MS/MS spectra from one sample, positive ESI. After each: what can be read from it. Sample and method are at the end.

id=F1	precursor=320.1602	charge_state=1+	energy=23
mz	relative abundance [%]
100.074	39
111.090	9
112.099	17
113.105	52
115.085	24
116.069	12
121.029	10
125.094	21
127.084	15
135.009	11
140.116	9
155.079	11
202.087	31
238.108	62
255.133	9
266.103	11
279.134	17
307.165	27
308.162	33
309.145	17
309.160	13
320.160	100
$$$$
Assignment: Likely metal adduct ion. tR 399 s.

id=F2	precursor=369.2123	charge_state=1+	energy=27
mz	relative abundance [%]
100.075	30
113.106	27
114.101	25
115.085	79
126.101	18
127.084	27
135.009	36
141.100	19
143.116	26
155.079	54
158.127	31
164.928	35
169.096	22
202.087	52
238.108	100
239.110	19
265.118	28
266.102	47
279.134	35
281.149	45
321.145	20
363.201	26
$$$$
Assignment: Fragments with one fitting formula: 158.127 C7H16N3O+, 115.085 C5H11N2O+, 114.101 C5H12N3+, 113.106 C6H13N2+. Formula: undetermined. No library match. tR 399 s.

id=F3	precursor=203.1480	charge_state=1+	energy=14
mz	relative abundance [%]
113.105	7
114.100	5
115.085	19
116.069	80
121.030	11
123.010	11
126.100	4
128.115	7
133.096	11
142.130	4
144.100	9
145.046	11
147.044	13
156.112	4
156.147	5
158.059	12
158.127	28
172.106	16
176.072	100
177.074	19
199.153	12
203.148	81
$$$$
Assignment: Tentative composition C8H19N4O2+. A better scan would help confirm this. tR 402 s.

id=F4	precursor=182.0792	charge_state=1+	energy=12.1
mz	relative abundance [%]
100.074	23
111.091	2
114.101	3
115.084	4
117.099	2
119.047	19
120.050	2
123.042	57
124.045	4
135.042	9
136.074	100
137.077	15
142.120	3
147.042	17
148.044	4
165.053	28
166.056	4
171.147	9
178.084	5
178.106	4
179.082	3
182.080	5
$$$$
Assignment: C9H12NO3+; most likely C9H11NO3 as [M+H]+. No structure assigned. A better scan would help confirm this. tR 404 s.
Chance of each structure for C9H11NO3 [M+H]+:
- 0.23 Tyrosine, NC(Cc1ccc(O)cc1)C(=O)O
- 0.08 o-Tyrosine, NC(Cc1ccccc1O)C(=O)O
- 0.69 other
Fragment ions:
- 100.074 C5H10NO+ loss of C4H2O2
- 119.047 C8H7O+ loss of CH5NO2
- 136.074 C8H10NO+ loss of CH2O2
- 165.053 C9H9O3+ loss of NH3
- 182.080 C9H12NO3+ (precursor)

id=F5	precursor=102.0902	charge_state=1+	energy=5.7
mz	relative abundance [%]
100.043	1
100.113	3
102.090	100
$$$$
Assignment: Tentative composition C5H12NO+. A better scan would help confirm this. tR 416 s.

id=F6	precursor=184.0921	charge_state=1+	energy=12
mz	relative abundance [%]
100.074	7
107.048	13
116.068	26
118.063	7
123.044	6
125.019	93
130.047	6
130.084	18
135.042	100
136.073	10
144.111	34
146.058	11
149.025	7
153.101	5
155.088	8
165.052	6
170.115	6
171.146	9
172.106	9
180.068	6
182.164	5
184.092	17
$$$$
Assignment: Ion formula C7H15NNaO3+; adduct and structure open. Another ion of the same compound would help confirm this. tR 416 s.

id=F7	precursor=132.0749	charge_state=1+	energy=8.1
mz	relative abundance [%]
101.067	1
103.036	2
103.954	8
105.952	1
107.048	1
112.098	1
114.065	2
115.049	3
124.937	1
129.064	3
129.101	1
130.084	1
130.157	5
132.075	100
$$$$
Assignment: Ion formula C4H10N3O2+; adduct and structure open. A better scan would help confirm this. tR 417 s.

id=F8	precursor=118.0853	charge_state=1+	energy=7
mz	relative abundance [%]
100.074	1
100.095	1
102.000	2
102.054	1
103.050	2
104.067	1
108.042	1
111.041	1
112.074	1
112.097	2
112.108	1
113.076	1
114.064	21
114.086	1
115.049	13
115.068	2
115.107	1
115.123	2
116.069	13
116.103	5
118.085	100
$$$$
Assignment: Ion formula C5H12NO2+; adduct and structure open. tR 420 s.

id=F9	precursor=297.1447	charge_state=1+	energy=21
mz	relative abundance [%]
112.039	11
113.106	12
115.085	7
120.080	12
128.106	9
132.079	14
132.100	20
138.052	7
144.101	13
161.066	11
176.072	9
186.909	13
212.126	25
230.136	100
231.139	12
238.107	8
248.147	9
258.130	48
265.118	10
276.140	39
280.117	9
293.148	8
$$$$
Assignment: Fragments with one fitting formula: 144.101 C7H14NO2+, 132.079 C9H10N+, 120.080 C8H10N+, 115.085 C5H11N2O+, 113.106 C6H13N2+, 112.039 C5H6NO2+. Formula: undetermined. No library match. tR 421 s.

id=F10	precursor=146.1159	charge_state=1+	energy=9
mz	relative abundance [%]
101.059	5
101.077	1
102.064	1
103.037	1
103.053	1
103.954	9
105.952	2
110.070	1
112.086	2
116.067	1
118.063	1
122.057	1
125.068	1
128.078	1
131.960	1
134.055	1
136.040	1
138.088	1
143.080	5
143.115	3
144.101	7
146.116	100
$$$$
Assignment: Tentative composition C7H16NO2+. A better scan would help confirm this. tR 423 s.

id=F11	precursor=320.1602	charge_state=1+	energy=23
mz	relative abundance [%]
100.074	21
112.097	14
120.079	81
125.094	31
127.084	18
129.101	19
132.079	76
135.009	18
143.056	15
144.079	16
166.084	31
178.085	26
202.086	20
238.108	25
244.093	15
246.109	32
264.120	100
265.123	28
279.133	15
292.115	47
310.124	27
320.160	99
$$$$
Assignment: Fragments with one fitting formula: 144.079 C10H10N+, 132.079 C9H10N+, 120.079 C8H10N+. Formula: undetermined. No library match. tR 425 s.

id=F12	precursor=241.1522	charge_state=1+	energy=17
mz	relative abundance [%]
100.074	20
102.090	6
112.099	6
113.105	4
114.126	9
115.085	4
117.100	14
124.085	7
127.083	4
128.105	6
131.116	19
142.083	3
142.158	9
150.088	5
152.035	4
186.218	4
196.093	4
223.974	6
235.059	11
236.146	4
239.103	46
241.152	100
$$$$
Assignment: Tentative composition C12H21N2O3+. This spectrum alone may not be enough to confirm it. tR 425 s.
Fragment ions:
- 100.074 C5H10NO+
- 102.090 C5H12NO+
- 114.126 C7H16N+
- 115.085 C5H11N2O+
- 117.100 C5H13N2O+
- 131.116 C6H15N2O+
- 142.158 C9H20N+ loss of C3HNO3
- 241.152 C12H21N2O3+ (precursor)

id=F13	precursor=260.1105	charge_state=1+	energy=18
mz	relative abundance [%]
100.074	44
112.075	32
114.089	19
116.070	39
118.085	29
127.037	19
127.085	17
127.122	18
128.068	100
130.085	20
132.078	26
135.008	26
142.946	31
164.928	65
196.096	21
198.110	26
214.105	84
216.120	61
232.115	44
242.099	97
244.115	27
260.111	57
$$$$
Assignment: C11H18NO6+; most likely C11H17NO6 as [M+H]+. No structure assigned. tR 428 s.
Fragment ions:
- 100.074 C5H10NO+
- 112.075 C6H10NO+
- 116.070 C5H10NO2+
- 118.085 C5H12NO2+
- 127.037 C6H7O3+
- 130.085 C6H12NO2+
- 196.096 C10H14NO3+ loss of CH2O2 + H2O
- 198.110 C10H16NO3+ loss of CH2O3
- 214.105 C10H16NO4+ loss of CH2O2
- 216.120 C10H18NO4+ loss of CO2
- 232.115 C10H18NO5+ loss of CO
- 242.099 C11H16NO5+ loss of H2O
- 260.111 C11H18NO6+ (precursor)

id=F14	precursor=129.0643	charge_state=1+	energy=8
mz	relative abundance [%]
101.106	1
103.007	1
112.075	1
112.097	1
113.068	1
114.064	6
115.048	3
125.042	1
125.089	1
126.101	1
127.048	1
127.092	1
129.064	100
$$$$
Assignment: Ion formula C5H9N2O2+; adduct and structure open. A better scan would help confirm this. tR 428 s.

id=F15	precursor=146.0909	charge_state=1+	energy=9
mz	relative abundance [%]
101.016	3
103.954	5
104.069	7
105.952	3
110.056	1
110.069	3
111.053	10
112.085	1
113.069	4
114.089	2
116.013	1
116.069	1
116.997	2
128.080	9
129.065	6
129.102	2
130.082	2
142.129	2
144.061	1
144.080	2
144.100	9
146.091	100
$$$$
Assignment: Tentative composition C5H12N3O2+. tR 431 s.

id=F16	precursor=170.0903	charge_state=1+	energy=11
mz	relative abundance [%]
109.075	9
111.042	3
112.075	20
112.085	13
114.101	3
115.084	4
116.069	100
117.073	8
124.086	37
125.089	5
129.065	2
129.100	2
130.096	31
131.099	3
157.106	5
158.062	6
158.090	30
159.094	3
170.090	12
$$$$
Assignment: C7H12N3O2+; most likely C7H11N3O2 as [M+H]+. No structure assigned. A better scan would help confirm this. tR 432 s.
Chance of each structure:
- 0.07 1-Methyl-L-histidine, Cn1cnc(CC(N)C(=O)O)c1 as [M+H]+
- 0.04 3-methylhistidine, C[n+]1c[nH]cc1CC(N)C(=O)O as [M+H]+
- 0.89 other
Fragment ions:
- 109.075 C6H9N2+ loss of CH3NO2
- 112.075 C6H10NO+ loss of CH2N2O
- 116.069 C5H10NO2+ loss of C2H2N2
- 124.086 C6H10N3+ loss of CH2O2
- 170.090 C7H12N3O2+ (precursor)

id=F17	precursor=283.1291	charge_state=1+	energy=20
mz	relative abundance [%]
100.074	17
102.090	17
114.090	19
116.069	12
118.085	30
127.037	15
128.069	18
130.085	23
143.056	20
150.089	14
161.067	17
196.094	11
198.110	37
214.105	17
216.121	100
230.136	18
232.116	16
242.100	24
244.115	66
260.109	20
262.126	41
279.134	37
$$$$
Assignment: Tentative composition C10H23N2O5S+. A better scan would help confirm this. tR 432 s.
Fragment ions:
- 100.074 C5H10NO+
- 102.090 C5H12NO+
- 114.090 C6H12NO+
- 116.069 C5H10NO2+
- 118.085 C5H12NO2+
- 128.069 C6H10NO2+
- 130.085 C6H12NO2+
- 196.094 C10H14NO3+ loss of H9NO2S
- 198.110 C10H16NO3+ loss of H7NO2S
- 214.105 C10H16NO4+ loss of H7NOS
- 216.121 C10H18NO4+ loss of H5NOS
- 232.116 C10H18NO5+ loss of H5NS

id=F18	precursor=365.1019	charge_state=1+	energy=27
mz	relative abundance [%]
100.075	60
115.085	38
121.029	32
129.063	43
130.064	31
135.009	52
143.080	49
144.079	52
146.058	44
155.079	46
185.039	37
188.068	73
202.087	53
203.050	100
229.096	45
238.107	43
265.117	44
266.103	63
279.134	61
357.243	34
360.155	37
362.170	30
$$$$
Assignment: Mass differences fit C6H10O5 to 203.050, C6H12O6 to 185.039. Fragments with one fitting formula: 143.080 C6H11N2O2+, 130.064 C9H8N+, 115.085 C5H11N2O+. Formula: undetermined. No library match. tR 434 s.

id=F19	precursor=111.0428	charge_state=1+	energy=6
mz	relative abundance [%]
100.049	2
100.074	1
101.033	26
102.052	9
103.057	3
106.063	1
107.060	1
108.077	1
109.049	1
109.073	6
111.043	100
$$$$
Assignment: Formula: undetermined. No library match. tR 435 s.

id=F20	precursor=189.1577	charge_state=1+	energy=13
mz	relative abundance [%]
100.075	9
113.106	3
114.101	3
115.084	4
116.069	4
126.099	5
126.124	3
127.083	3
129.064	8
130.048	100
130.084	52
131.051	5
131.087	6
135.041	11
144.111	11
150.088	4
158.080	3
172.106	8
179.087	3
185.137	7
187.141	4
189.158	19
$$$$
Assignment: Tentative composition C9H21N2O2+. A better scan would help confirm this. Some main peaks are unassigned, so the spectrum may be mixed. tR 436 s.

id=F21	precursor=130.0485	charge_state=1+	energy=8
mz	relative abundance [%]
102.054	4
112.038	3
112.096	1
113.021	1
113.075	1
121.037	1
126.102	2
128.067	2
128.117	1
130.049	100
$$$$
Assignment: Ion formula C5H8NO3+; adduct and structure open. tR 438 s.

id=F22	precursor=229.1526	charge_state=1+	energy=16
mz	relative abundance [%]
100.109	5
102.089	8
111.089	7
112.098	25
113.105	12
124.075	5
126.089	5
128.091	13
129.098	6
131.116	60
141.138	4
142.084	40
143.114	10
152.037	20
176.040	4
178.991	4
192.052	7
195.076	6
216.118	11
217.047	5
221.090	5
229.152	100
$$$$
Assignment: Ion formula C11H21N2O3+; adduct and structure open. A better scan would help confirm this. tR 438 s.

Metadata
Organism or sample type: Homo sapiens
Mass spectrometer: Agilent 6550 QTOF
This injection: material: follicular fluid; method: HILIC positive mode; sample source: Follicular fluid; fertility status: Control
Study: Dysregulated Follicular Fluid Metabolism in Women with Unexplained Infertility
